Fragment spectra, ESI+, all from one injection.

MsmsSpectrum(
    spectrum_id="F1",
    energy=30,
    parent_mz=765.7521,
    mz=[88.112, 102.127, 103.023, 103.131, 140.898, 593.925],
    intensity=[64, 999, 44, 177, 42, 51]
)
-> Tentative composition C49H98NO4+. The selected precursor is its M+1 isotope peak. Confidence 0.70. The spectrum may be mixed. RT = 1241 s

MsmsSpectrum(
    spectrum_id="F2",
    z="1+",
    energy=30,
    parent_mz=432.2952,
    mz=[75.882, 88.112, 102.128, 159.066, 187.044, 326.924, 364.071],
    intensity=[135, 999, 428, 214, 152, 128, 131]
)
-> Tentative composition C22H42NO7+. Confidence 0.72. The spectrum may be mixed. RT = 1245 s.
Assigned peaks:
  88.112 = C5H14N+
  102.128 = C6H16N+
  159.066 = C7H11O4+
Candidates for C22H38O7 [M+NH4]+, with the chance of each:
  14% Ascorbyl palmitate, CCCCCCCCCCCCCCCC(=O)OCC(O)C1OC(=O)C(O)=C1O
  86% other

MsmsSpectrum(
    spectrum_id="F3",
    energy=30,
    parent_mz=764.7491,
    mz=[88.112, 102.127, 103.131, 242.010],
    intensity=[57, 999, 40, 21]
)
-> Tentative composition C49H98NO4+. A better scan would help confirm this. Confidence 0.70. The spectrum may be mixed. RT = 1240 s

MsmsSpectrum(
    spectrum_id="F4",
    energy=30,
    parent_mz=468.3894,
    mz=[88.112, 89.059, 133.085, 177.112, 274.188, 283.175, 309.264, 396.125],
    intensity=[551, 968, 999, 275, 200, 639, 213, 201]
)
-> Tentative composition C24H54NO7+. Likely class: Organooxygen compounds. Confidence 0.77. RT = 1242 s.
Assigned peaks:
  283.175 = C12H27O7+

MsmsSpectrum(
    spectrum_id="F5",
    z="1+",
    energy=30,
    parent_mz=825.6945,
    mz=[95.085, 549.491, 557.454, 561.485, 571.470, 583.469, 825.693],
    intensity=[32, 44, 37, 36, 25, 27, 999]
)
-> Composition C51H94NaO6+; not identified further. Likely class: Glycerolipids. Confidence 0.97. RT = 1243 s.
Assigned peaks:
  95.085 = C7H11+
  557.454 = C34H62NaO4+
  583.469 = C36H64NaO4+
  825.693 = C51H94NaO6+ precursor

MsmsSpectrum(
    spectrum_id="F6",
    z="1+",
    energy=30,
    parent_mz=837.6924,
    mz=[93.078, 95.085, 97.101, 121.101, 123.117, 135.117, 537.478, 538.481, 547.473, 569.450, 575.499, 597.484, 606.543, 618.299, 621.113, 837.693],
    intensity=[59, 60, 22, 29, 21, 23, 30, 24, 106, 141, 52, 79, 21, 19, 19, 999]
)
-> Tentative composition C52H94NaO6+. The spectrum may be mixed. RT = 1243 s

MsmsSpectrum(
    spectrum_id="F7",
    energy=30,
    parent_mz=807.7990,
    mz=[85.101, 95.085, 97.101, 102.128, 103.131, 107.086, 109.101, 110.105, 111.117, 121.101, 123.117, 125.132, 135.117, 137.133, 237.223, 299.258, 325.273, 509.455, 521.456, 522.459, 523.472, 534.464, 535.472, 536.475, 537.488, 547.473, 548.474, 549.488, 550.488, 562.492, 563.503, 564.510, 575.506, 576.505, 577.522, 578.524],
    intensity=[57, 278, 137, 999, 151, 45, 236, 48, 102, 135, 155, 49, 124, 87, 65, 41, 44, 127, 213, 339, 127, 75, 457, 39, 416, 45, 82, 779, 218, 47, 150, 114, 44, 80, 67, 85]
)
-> Small ions: 137.133 C10H17+, 135.117 C10H15+, 123.117 C9H15+, 121.101 C9H13+, 111.117 C8H15+, 109.101 C8H13+, 102.128 C6H16N+, 97.101 C7H13+, 95.085 C7H11+, 85.101 C6H13+. The spectrum may be mixed. RT = 1243 s

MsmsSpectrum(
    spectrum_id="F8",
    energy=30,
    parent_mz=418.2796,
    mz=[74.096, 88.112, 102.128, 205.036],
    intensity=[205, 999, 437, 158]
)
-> Tentative composition C21H40NO7+. A better scan would help confirm this. Confidence 0.81. RT = 1241 s.
Assigned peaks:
  74.096 = C4H12N+
  88.112 = C5H14N+
  102.128 = C6H16N+

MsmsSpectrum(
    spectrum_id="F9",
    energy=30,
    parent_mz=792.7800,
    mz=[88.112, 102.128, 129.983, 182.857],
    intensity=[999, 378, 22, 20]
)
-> Tentative composition C51H102NO4+. A better scan would help confirm this. Confidence 0.69. RT = 1241 s

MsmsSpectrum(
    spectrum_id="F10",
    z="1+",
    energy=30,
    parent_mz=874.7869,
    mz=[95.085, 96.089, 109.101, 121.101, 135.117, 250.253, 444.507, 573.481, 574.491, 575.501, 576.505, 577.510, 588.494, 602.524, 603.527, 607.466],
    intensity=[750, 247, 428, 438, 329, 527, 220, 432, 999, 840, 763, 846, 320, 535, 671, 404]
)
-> Composition C55H104NO6+; not identified further. RT = 1240 s

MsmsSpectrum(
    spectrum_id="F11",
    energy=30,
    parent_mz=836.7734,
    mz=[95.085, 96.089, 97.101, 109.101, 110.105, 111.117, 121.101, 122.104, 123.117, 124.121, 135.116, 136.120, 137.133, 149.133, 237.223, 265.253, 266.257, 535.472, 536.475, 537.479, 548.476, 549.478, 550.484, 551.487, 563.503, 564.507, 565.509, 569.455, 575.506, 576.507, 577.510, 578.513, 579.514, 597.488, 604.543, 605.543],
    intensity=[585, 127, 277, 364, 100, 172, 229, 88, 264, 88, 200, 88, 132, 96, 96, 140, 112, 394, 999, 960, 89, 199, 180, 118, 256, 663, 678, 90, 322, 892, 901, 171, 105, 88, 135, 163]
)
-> Small ions: 135.116 C10H15+, 123.117 C9H15+, 121.101 C9H13+, 109.101 C8H13+, 97.101 C7H13+, 95.085 C7H11+. RT = 1245 s

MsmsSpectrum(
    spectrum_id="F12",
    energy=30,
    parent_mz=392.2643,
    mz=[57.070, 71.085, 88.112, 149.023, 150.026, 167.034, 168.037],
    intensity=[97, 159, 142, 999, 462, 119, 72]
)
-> Tentative composition C19H38NO7+. This ion alone may not settle the call. Confidence 0.69. The spectrum may be mixed. RT = 1245 s.
Assigned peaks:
  57.070 = C4H9+
  71.085 = C5H11+
  88.112 = C5H14N+
  149.023 = C8H5O3+
  167.034 = C8H7O4+

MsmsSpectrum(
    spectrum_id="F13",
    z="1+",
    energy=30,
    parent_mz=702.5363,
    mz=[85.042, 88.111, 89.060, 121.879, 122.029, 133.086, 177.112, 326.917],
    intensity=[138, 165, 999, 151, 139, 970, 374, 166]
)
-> C35H76NO12+; most likely C35H72O12 as [M+NH4]+. No structure assigned. Likely class: Organooxygen compounds. Confidence 0.79. RT = 1245 s.
Assigned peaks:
  89.060 = C4H9O2+
  133.086 = C6H13O3+
  177.112 = C8H17O4+
Candidates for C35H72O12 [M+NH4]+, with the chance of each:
  49% CCCCCCCCCCCCCOCCOCCOCCOCCOCCOCCOCCOCCOCCOCCOCCO
  3% CC(C)CCCCCCCCCCOCCOCCOCCOCCOCCOCCOCCOCCOCCOCCOCCO
  48% other

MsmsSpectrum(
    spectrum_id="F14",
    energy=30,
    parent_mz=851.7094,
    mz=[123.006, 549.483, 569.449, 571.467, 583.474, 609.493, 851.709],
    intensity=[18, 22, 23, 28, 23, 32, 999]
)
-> Tentative composition C53H96NaO6+. A better scan would help confirm this. RT = 1243 s

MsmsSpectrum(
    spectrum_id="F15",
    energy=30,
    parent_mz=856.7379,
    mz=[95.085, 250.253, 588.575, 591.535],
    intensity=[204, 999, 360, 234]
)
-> Tentative composition C54H98NO6+. Confidence 0.54. RT = 1240 s.
Assigned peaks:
  95.085 = C7H11+
  250.253 = C17H32N+
  591.535 = C38H71O4+

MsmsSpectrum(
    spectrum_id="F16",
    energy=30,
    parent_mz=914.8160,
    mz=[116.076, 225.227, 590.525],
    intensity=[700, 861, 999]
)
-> Tentative composition C58H108NO6+. A better scan would help confirm this. RT = 1240 s

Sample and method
Sample origin: Caenorhabditis elegans
Acquired on: Thermo Orbitrap ID-X Tribrid
Time: day 1 adult
Medium: NGM plates with OP50, 51 mM NaCl
Material: whole worms (day 1 adults)
Method: positive mode lipidomics, C18
Genotype: osm-8(dr170) mutant
Sample: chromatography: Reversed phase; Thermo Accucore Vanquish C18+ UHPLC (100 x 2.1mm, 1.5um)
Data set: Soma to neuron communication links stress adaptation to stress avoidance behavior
